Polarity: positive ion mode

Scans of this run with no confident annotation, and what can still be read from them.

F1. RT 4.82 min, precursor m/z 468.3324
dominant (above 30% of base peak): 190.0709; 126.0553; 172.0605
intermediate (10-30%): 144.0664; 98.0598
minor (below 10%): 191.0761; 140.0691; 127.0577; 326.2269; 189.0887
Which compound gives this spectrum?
By mass alone: 126.0553 C6H8NO2+, 98.0598 C5H8NO+.

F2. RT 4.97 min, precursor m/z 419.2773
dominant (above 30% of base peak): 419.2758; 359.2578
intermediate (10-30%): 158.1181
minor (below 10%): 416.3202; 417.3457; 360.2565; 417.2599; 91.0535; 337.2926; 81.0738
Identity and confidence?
Composition C23H40NaO5+; not identified further. A better scan would help confirm this.

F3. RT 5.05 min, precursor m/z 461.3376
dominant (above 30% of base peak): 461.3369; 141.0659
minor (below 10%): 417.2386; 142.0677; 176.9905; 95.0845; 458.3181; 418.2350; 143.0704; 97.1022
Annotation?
Composition C27H45N2O4+; not identified further. A better scan would help confirm this.
Assigned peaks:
- 461.3369: precursor
- 141.0659: C6H9N2O2+

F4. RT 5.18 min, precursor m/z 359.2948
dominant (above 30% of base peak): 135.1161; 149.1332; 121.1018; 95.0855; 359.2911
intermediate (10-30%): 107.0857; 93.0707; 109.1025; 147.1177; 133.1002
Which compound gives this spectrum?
Tentatively Lithocholic acid, CC(CCC(=O)O)C1CCC2C3CCC4CC(O)CCC4(C)C3CCC12C (C24H40O3, [M+H-H2O]+).
Chance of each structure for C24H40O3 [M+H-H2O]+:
- 0.59 Lithocholic acid, CC(CCC(=O)O)C1CCC2C3CCC4CC(O)CCC4(C)C3CCC12C
- 0.04 CC(CCC(=O)O)C1CCC2C3CCC4CCCC(O)C4(C)C3CCC12C
- 0.03 7alpha-Hydroxy-5beta-cholan-24-oic Acid, CC(CCC(=O)O)C1CCC2C3C(O)CC4CCCCC4(C)C3CCC12C
- 0.34 other
Assigned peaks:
- 359.2911: precursor
- 149.1332: C11H17+
- 147.1177: C11H15+
- 135.1161: C10H15+
- 121.1018: C9H13+
- 107.0857: C8H11+
- 95.0855: C7H11+
- 93.0707: C7H9+

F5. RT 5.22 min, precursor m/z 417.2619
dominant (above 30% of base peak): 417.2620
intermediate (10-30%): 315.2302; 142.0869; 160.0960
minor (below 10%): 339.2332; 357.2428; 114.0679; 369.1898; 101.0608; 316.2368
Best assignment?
Composition C23H38NaO5+; not identified further. A better scan would help confirm this.

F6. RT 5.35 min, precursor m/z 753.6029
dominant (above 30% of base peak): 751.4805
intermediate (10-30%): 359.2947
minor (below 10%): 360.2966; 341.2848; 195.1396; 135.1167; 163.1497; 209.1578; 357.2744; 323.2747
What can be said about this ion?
Composition C48H81O6+; not identified further. A better scan would help confirm this. Some main peaks are unassigned, so the spectrum may be mixed.

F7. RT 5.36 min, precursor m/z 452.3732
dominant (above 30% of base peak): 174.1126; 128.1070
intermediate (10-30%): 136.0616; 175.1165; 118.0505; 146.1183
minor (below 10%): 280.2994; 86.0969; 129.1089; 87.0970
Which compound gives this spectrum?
Tentative formulas, best first: C27H50NO4+ (57% of fragment height). Under C27H50NO4+: fragments: 280.2994 C19H38N+, 174.1126 C8H16NO3+, 146.1183 C7H16NO2+, 136.0616 C4H10NO4+, 128.1070 C7H14NO+, 118.0505 C4H8NO3+, 86.0969 C5H12N+.

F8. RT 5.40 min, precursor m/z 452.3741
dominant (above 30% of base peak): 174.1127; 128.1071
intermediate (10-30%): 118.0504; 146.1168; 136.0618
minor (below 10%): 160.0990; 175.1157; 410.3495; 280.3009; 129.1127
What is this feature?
Tentative formulas, best first: C27H50NO4+ (50% of fragment height). Under C27H50NO4+: fragments: 280.3009 C19H38N+, 174.1127 C8H16NO3+, 146.1168 C7H16NO2+, 128.1071 C7H14NO+, 118.0504 C4H8NO3+.

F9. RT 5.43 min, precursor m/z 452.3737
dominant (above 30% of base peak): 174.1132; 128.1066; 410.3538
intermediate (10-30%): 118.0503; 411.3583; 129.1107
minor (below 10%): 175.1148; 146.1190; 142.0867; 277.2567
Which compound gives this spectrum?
By mass alone: 174.1132 C8H16NO3+, 142.0867 C7H12NO2+, 118.0503 C4H8NO3+.

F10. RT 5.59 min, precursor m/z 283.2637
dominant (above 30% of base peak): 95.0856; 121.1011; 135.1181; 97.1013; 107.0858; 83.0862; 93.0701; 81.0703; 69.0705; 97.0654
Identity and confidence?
Ion C18H35O2+, likely [M+H]+ of C18H34O2; structure open.
Assigned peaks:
- 121.1011: C9H13+ (C9H22O2 lost)
- 107.0858: C8H11+ (C10H24O2 lost)
- 97.1013: C7H13+ (C11H22O2 lost)
- 97.0654: C6H9O+ (C12H26O lost)
- 95.0856: C7H11+ (C11H24O2 lost)
- 93.0701: C7H9+ (C11H26O2 lost)
- 83.0862: C6H11+
- 81.0703: C6H9+
- 69.0705: C5H9+

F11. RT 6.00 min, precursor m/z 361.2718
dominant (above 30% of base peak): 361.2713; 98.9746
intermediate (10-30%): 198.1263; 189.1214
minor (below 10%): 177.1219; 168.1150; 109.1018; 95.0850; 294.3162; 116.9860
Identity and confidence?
Best ion formula, uncertain: C21H38NaO3+. This ion alone may not settle the call.

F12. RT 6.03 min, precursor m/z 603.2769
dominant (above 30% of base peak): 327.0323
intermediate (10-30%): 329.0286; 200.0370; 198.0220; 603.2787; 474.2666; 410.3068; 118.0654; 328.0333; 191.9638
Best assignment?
By mass alone: 118.0654 C8H8N+.

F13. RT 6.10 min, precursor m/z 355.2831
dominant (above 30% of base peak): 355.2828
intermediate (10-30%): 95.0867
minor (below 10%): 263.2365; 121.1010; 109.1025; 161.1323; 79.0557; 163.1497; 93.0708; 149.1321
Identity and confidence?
Best ion formula, uncertain: C21H39O4+. A better scan would help confirm this.

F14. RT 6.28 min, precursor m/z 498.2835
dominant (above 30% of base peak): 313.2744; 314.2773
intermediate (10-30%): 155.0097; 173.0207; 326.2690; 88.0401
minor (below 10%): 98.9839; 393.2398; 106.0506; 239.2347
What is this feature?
Probably LPS 16:0, C22H44NO9P, as [M+H]+.
Assigned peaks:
- 393.2398: C19H38O6P+ (C3H7NO3 lost)
- 326.2690: C19H36NO3+ (C3H9O6P lost)
- 313.2744: C19H37O3+ (C3H8NO6P lost)
- 173.0207: C3H10O6P+
- 155.0097: C3H8O5P+
- 106.0506: C3H8NO3+
- 98.9839: H4O4P+
- 88.0401: C3H6NO2+

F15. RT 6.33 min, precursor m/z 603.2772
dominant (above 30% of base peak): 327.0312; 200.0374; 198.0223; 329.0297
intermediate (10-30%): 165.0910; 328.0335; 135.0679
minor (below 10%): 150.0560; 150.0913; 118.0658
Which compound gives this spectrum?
By mass alone: 150.0913 C9H12NO+, 118.0658 C8H8N+.

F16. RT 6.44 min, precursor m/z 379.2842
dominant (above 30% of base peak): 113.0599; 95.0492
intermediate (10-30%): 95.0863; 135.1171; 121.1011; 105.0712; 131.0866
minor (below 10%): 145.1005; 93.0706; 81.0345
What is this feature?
Ion C23H39O4+, likely [M+H]+ of C23H38O4; structure open.
Chance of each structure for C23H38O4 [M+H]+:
- 0.49 Persenone A, CCCCCC=CCC=CCCCCCC=CC(=O)CC(O)COC(C)=O
- 0.51 other
Assigned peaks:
- 145.1005: C11H13+
- 135.1171: C10H15+
- 131.0866: C10H11+
- 121.1011: C9H13+
- 113.0599: C6H9O2+
- 95.0863: C7H11+
- 95.0492: C6H7O+
- 93.0706: C7H9+
- 81.0345: C5H5O+

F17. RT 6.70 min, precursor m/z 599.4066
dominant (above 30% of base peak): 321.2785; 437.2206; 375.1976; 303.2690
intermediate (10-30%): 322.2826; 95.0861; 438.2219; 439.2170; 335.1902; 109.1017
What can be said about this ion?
By mass alone: 109.1017 C8H13+, 95.0861 C7H11+.

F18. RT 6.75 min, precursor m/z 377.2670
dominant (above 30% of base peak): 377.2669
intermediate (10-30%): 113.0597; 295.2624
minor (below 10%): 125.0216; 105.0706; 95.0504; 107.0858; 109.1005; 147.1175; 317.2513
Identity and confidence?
Best ion formula, uncertain: C21H38NaO4+.
Assigned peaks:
- 377.2669: precursor
- 147.1175: C11H15+
- 125.0216: C4H6NaO3+
- 113.0597: C6H9O2+
- 109.1005: C8H13+
- 107.0858: C8H11+
- 105.0706: C8H9+

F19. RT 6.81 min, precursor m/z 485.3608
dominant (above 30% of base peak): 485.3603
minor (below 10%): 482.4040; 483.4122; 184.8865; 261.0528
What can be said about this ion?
Composition C29H50NaO4+; not identified further. This ion alone may not settle the call.

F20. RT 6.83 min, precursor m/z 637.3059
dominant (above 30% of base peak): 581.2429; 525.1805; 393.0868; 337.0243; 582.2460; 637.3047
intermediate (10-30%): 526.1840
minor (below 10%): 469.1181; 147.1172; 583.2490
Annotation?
Best ion formula, uncertain: C33H51O8P2+.
Chance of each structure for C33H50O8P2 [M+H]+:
- 0.47 CC(C)(C)c1ccc(OP2(=O)OCC3(CO2)COP(=O)(Oc2ccc(C(C)(C)C)cc2C(C)(C)C)OC3)c(C(C)(C)C)c1
- 0.53 other
Assigned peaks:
- 637.3047: precursor
- 581.2429: C29H43O8P2+ (C4H8 lost)
- 525.1805: C25H35O8P2+ (C8H16 lost)
- 469.1181: C21H27O8P2+ (C12H24 lost)
- 393.0868: C15H23O8P2+
- 337.0243: C11H15O8P2+
- 147.1172: C11H15+

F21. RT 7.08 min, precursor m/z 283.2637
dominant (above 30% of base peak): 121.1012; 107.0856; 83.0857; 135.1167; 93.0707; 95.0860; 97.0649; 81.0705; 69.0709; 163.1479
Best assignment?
Ion C18H35O2+, likely [M+H]+ of C18H34O2; structure open.
Assigned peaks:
- 135.1167: C10H15+ (C8H20O2 lost)
- 121.1012: C9H13+ (C9H22O2 lost)
- 107.0856: C8H11+ (C10H24O2 lost)
- 97.0649: C6H9O+ (C12H26O lost)
- 95.0860: C7H11+ (C11H24O2 lost)
- 93.0707: C7H9+ (C11H26O2 lost)
- 83.0857: C6H11+
- 81.0705: C6H9+
- 69.0709: C5H9+

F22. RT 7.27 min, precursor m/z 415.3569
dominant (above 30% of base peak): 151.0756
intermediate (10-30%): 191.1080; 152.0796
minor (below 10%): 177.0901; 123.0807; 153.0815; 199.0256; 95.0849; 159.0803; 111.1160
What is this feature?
By mass alone: 151.0756 C9H11O2+, 123.0807 C8H11O+. Tentative formulas, best first: C28H47O2+ (37% of fragment height).

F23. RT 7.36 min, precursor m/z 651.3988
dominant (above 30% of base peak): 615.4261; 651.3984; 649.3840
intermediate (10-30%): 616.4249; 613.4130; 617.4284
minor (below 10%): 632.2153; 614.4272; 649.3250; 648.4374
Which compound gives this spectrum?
Ion C35H61ClNaO7+, likely [M+Na]+ of C35H61ClO7; structure open.

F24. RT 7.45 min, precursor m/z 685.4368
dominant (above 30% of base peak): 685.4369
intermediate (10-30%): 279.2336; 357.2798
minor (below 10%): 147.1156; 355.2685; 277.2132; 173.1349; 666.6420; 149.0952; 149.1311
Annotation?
Composition C42H63NaO4P+; not identified further. This ion alone may not settle the call.

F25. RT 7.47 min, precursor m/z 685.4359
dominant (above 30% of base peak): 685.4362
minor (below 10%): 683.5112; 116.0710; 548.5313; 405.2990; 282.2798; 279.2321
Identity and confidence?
Composition C42H63NaO4P+; not identified further. This ion alone may not settle the call.

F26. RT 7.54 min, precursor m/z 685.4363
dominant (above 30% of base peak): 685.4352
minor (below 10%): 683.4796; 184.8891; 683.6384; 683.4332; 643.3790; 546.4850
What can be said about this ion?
Composition C42H63NaO4P+; not identified further. This ion alone may not settle the call.

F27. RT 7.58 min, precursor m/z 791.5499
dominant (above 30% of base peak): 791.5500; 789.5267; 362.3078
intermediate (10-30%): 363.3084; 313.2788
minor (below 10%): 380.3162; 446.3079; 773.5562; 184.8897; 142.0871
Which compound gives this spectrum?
Composition C40H80NaO13+; not identified further. This ion alone may not settle the call.

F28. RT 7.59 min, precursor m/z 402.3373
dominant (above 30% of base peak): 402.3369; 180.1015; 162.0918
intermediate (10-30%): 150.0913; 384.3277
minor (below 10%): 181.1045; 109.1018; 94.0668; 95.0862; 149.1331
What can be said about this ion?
Ion C26H44NO2+, likely [M+H]+ of C26H43NO2; structure open.
Assigned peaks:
- 402.3369: precursor
- 384.3277: C26H42NO+ (H2O lost)
- 180.1015: C10H14NO2+
- 162.0918: C10H12NO+
- 150.0913: C9H12NO+
- 149.1331: C11H17+
- 109.1018: C8H13+
- 95.0862: C7H11+

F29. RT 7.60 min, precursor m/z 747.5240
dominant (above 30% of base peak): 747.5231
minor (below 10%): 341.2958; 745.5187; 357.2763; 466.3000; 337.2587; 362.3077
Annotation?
Best ion formula, uncertain: C38H76NaO12+. A better scan would help confirm this.

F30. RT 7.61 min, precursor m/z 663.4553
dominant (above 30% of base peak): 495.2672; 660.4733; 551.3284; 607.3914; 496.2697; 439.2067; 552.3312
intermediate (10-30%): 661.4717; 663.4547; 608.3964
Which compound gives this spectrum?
Ion C42H64O4P+, likely [M+H]+ of C42H63O4P; structure open.

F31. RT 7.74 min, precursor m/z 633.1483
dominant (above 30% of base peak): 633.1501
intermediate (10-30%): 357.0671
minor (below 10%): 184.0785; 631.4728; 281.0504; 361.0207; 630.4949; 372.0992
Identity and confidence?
Likely siloxane background ion. A better scan would help confirm this.

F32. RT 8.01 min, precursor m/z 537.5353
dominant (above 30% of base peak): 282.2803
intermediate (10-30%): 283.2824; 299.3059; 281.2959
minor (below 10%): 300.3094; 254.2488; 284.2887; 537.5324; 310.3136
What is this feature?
Tentatively N-[2-(hexadecanoylamino)ethyl]hexadecanamide, CCCCCCCCCCCCCCCC(=O)NCCNC(=O)CCCCCCCCCCCCCCC or a related isomer (C34H68N2O2, [M+H]+).
Chance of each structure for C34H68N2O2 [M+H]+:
- 0.68 N-[2-(hexadecanoylamino)ethyl]hexadecanamide, CCCCCCCCCCCCCCCC(=O)NCCNC(=O)CCCCCCCCCCCCCCC
- 0.32 other
Assigned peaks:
- 537.5324: precursor
- 299.3059: C18H39N2O+
- 282.2803: C18H36NO+
- 281.2959: C18H37N2+

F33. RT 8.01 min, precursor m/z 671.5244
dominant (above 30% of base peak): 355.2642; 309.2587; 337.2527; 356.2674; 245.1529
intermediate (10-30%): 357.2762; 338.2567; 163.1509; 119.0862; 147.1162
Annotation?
[M+H]+ of C42H70O6; probably cholic acid-C18:2, CCCCCC=CCC=CCCCCCCCC(=O)OC1CCC2(C)C(C1)CC(O)C1C2CC(O)C2(C)C(C(C)CCC(=O)O)CCC12 or a near isomer.
Chance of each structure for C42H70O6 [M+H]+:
- 0.17 cholic acid-C18:2, CCCCCC=CCC=CCCCCCCCC(=O)OC1CCC2(C)C(C1)CC(O)C1C2CC(O)C2(C)C(C(C)CCC(=O)O)CCC12
- 0.04 CCCCCCC(O)CC=CCCCCCCCC(=O)OC1CCC2(C)C(CCC3C2CC(=O)C2(C)C(C(C)CCC(=O)O)CCC32)C1 (in silico)
- 0.79 other
Assigned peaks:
- 355.2642: C24H35O2+
- 337.2527: C24H33O+
- 309.2587: C23H33+
- 147.1162: C11H15+
- 119.0862: C9H11+

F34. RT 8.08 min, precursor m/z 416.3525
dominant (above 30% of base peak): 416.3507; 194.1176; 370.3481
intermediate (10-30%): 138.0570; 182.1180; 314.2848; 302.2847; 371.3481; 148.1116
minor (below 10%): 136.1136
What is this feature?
Ion C27H46NO2+, likely [M+H]+ of C27H45NO2; structure open.
Assigned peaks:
- 416.3507: precursor
- 370.3481: C26H44N+ (CH2O2 lost)
- 314.2848: C22H36N+ (C5H10O2 lost)
- 302.2847: C21H36N+ (C6H10O2 lost)
- 194.1176: C11H16NO2+
- 182.1180: C10H16NO2+
- 148.1116: C10H14N+
